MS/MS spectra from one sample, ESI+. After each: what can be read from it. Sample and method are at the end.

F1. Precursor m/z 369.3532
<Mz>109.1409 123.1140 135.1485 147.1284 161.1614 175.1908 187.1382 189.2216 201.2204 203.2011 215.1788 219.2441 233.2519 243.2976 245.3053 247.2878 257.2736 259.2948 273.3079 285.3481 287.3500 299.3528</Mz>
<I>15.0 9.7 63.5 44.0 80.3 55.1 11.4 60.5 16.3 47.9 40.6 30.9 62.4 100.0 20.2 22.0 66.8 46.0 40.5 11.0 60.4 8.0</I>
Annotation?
Composition C27H45+; not identified further. This scan alone may not settle the call. Much of the strong signal is not assigned to this ion. Retention time: 29.8 min.

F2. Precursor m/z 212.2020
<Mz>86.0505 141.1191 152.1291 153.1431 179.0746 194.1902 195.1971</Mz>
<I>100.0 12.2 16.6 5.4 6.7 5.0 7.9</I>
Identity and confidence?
Best ion formula, uncertain: C13H26NO+. Much of the strong signal is not assigned to this ion. Retention time: 29.8 min.

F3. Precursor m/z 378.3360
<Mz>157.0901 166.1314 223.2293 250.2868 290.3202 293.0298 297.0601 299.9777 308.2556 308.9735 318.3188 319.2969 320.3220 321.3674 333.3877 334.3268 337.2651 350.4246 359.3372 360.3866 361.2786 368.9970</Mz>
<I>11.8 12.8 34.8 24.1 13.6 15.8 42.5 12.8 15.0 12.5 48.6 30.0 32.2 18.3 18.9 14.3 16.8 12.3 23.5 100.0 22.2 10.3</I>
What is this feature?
Composition C22H45NNaO2+; not identified further. This ion alone may not settle the call. Much of the strong signal is not assigned to this ion. Retention time: 29.8 min.

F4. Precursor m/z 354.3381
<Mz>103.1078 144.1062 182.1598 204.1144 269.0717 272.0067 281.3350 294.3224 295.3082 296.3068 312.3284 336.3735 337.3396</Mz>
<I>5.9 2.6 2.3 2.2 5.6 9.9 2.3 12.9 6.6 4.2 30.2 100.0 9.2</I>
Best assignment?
Best ion formula, uncertain: C22H44NO2+. Much of the strong signal is not assigned to this ion. Retention time: 29.9 min.

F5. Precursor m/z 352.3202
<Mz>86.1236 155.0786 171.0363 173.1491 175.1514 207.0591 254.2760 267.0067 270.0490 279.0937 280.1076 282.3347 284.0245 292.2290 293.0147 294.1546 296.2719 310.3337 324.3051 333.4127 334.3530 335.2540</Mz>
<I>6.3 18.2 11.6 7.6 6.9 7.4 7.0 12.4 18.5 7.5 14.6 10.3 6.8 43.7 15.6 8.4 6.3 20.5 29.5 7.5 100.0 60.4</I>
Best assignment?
Composition C20H43NNaO2+; not identified further. This ion alone may not settle the call. Much of the strong signal is not assigned to this ion. Retention time: 29.9 min.

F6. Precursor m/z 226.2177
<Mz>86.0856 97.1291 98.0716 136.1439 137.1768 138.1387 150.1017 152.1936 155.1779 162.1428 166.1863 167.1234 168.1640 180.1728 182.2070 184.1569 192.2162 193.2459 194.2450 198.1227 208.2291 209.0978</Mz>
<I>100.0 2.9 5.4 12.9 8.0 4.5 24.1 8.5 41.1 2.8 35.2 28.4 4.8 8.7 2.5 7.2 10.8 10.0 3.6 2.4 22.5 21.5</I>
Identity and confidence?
Best ion formula, uncertain: C14H28NO+. This scan alone may not settle the call. Much of the strong signal is not assigned to this ion. Retention time: 29.9 min.

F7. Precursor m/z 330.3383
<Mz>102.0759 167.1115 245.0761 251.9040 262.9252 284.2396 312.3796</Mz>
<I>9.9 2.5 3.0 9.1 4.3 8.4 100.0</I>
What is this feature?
Best ion formula, uncertain: C20H44NO2+. Much of the strong signal is not assigned to this ion. Retention time: 30.0 min.

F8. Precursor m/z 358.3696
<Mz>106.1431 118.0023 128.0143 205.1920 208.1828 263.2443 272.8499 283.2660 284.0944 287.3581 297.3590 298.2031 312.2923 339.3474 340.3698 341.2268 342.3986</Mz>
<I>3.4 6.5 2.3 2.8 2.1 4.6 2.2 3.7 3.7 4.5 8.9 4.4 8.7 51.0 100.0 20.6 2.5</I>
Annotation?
Best ion formula, uncertain: C22H48NO2+. Retention time: 30.0 min.

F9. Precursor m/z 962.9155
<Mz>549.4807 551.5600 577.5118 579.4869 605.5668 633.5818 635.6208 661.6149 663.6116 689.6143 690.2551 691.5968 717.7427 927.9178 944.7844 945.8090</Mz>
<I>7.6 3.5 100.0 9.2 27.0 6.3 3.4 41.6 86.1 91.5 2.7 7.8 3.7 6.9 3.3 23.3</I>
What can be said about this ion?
Best ion formula, uncertain: C61H120NO6+. This scan alone may not settle the call. Retention time: 30.1 min.

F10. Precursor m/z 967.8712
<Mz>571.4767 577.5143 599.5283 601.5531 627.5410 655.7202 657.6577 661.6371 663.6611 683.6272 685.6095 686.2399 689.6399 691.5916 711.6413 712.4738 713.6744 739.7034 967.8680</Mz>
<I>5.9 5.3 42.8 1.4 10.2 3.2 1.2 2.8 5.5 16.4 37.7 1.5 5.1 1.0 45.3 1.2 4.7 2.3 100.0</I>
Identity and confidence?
Best ion formula, uncertain: C61H116NaO6+. This ion alone may not settle the call. Retention time: 30.1 min.

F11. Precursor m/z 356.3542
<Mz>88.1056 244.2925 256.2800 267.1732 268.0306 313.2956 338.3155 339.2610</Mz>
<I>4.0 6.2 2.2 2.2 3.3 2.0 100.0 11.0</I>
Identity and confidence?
Best ion formula, uncertain: C22H46NO2+. Retention time: 30.1 min.

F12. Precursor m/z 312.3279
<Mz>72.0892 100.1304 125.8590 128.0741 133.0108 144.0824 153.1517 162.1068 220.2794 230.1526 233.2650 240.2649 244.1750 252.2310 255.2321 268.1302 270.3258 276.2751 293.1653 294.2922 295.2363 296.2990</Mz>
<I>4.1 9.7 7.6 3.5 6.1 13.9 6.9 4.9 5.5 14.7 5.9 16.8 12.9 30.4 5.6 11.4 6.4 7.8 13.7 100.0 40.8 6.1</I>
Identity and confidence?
Best ion formula, uncertain: C20H42NO+. Much of the strong signal is not assigned to this ion. Retention time: 30.2 min.

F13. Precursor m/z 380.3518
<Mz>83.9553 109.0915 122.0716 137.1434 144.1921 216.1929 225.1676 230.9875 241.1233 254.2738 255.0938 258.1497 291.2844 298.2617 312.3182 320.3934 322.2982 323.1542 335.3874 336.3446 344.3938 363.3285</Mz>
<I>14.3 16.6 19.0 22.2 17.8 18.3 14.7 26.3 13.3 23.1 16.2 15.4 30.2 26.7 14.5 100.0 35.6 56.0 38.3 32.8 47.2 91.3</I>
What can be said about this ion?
Composition C22H47NNaO2+; not identified further. This ion alone may not settle the call. Retention time: 30.2 min.

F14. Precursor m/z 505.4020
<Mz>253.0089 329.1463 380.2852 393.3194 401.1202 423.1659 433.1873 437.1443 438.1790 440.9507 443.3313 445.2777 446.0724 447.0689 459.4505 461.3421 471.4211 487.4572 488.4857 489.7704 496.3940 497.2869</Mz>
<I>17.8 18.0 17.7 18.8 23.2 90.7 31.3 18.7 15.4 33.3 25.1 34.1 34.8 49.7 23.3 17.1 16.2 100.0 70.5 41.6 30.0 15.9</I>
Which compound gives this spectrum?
Best ion formula, uncertain: C30H53N2O4+. This scan alone may not settle the call. Much of the strong signal is not assigned to this ion. Retention time: 30.2 min.

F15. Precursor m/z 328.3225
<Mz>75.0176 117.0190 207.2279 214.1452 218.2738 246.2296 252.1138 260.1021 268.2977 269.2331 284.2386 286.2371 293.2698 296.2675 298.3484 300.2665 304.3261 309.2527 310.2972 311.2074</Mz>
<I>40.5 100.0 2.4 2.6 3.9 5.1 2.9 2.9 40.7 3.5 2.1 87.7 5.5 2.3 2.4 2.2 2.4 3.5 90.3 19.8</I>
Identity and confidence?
Best ion formula, uncertain: C20H42NO2+. Much of the strong signal is not assigned to this ion. Retention time: 30.3 min.

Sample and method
Sample origin: Homo sapiens
Mass spectrometer: LTQ Orbitrap Velos
Time: 48 h
Treatment: viral protein NSP1 plasmid
Strain: HEK293T
Material: cells
Title: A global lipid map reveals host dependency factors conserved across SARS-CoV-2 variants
